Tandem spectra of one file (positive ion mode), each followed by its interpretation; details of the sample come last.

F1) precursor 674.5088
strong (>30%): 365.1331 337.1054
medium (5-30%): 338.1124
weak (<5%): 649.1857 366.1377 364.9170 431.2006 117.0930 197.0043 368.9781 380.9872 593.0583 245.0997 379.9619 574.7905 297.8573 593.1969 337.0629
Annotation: Best ion formula, uncertain: C33H72NO12+. This scan alone may not settle the call. Observed at 5.1 min.

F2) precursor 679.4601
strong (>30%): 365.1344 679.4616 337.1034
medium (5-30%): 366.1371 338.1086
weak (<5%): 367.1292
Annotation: Best ion formula, uncertain: C33H68NaO12+. Another ion of the same compound would help confirm this. Observed at 5.1 min.

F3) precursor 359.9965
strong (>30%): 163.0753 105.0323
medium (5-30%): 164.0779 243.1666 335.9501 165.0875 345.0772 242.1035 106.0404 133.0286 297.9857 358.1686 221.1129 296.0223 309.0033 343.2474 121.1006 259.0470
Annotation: Best ion formula, uncertain: C15H13Cl3NO3+. Observed at 5.1 min.
Peak assignments: m/z 296.0223 C14H12Cl2NO2+; m/z 163.0753 C10H11O2+; m/z 133.0286 C8H5O2+; m/z 121.1006 C9H13+; m/z 105.0323 C7H5O+

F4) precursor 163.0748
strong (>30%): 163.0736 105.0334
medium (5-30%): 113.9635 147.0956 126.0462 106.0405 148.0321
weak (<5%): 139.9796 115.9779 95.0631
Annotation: Ranked ion formulas (unconfirmed): C10H11O2+ 0.77. Observed at 5.0 min.

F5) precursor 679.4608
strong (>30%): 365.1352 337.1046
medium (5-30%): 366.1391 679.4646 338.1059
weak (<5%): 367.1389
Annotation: Best ion formula, uncertain: C33H68NaO12+. Another ion of the same compound would help confirm this. Observed at 5.1 min.

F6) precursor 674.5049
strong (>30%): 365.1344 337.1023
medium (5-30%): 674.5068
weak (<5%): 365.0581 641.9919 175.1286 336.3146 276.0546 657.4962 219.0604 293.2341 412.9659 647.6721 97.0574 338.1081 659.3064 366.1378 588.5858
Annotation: Best ion formula, uncertain: C33H72NO12+. This scan alone may not settle the call. Observed at 5.1 min.

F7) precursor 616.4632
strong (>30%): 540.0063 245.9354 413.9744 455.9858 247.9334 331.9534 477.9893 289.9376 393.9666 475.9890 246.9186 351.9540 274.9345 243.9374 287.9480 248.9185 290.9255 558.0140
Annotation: Best ion formula, uncertain: C30H66NO11+. This scan alone may not settle the call. Much of the strong signal is not assigned to this ion. Observed at 4.9 min.

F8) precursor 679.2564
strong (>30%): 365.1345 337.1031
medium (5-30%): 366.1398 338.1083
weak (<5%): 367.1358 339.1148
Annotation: Ranked ion formulas (unconfirmed): C33H43O15+ 0.20; C31H44NaO15+ 0.13; C28H43N2O17+ 0.10. Observed at 4.9 min.

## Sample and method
Acquired on: impact
Method: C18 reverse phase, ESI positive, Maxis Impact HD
Run type: blank
Title: Malawi Legume Study
